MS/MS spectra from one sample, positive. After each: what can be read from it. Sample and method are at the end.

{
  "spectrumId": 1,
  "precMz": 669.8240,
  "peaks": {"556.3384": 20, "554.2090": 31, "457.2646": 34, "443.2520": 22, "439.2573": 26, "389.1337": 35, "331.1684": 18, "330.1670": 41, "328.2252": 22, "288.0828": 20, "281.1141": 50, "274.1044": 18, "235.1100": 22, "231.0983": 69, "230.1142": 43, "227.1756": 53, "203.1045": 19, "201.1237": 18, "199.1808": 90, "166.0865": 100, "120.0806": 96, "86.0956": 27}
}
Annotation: Fragments with one fitting formula: 120.0806 C8H10N+, 86.0956 C5H12N+. Observed at 4.1 min.

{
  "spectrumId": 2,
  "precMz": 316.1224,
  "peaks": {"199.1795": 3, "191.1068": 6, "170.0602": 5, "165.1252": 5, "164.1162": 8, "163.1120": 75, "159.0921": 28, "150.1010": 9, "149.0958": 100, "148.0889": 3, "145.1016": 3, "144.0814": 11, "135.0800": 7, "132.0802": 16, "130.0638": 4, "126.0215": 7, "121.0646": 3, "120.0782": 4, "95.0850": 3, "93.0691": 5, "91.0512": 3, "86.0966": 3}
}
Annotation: Ion C14H22NO5S+, likely [M+H]+ of C14H21NO5S; structure open. Observed at 4.1 min.
Annotated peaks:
  93.0691 C7H9+
  126.0215 C2H8NO3S+ (C12H14O2 lost)
  132.0802 C9H10N+ (C5H12O5S lost)
  135.0800 C9H11O+ (C5H11NO4S lost)
  144.0814 C10H10N+ (C4H12O5S lost)
  149.0958 C10H13O+ (C4H9NO4S lost)
  163.1120 C11H15O+ (C3H7NO4S lost)
  170.0602 C11H8NO+ (C3H14O4S lost)
  191.1068 C12H15O2+ (C2H7NO3S lost)

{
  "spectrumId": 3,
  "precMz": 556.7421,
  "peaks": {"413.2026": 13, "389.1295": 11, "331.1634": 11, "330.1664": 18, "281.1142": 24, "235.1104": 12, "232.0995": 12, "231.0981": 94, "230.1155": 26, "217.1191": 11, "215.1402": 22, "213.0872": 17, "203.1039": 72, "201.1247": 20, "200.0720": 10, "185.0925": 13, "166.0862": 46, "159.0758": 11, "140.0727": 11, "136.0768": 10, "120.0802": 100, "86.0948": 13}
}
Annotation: Fragments with one fitting formula: 159.0758 C6H11N2O3+, 120.0802 C8H10N+. Observed at 3.8 min.

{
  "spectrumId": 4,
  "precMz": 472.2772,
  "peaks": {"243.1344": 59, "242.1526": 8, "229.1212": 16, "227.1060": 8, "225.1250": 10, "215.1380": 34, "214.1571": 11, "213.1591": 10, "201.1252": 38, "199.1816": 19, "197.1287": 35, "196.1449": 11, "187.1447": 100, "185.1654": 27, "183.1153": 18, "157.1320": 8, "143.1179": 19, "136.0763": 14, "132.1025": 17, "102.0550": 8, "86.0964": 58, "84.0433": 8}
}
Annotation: Fragments with one fitting formula: 136.0763 C8H10NO+, 132.1025 C6H14NO2+, 102.0550 C4H8NO2+, 86.0964 C5H12N+. Observed at 4.0 min.

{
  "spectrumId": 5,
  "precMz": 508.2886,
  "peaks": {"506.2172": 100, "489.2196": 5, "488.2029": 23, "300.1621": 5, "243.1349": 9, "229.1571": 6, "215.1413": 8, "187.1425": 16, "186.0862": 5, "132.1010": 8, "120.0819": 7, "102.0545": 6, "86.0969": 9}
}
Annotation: Fragments with one fitting formula: 102.0545 C4H8NO2+, 86.0969 C5H12N+. Observed at 4.5 min.

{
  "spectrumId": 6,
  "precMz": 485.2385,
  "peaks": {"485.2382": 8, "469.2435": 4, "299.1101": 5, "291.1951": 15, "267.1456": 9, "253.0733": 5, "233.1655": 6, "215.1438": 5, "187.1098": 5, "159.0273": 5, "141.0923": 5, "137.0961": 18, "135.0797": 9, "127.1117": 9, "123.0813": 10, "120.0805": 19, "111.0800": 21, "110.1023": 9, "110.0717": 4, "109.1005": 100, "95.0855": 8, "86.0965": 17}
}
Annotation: Fragments with one fitting formula: 123.0813 C8H11O+, 120.0805 C8H10N+, 109.1005 C8H13+, 95.0855 C7H11+, 86.0965 C5H12N+. Observed at 4.4 min.

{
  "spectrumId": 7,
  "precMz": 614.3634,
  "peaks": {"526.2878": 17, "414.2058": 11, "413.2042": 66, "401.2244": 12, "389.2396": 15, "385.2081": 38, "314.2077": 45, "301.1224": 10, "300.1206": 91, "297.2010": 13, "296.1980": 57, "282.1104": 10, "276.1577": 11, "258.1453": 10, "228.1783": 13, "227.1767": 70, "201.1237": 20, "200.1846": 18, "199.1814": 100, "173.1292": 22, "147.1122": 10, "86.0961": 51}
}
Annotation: Fragments with one fitting formula: 147.1122 C6H15N2O2+, 86.0961 C5H12N+. Observed at 4.3 min.

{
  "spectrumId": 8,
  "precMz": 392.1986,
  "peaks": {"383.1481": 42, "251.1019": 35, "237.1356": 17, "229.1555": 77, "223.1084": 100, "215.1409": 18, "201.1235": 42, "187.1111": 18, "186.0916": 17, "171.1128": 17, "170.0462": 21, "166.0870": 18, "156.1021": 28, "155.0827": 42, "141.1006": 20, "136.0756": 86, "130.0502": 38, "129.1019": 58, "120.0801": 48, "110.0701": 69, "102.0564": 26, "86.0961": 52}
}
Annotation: Fragments with one fitting formula: 166.0870 C9H12NO2+, 156.1021 C8H14NO2+, 130.0502 C5H8NO3+, 120.0801 C8H10N+, 86.0961 C5H12N+. Observed at 3.8 min.

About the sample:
Organism or sample type: Kyphosus hawaiiensis
Acquired on: maXis
Preparation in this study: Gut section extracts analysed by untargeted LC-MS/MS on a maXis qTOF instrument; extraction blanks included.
Treatment: Sargassum diet
Setting: farmed
Material: gut (foregut or midgut)
Project: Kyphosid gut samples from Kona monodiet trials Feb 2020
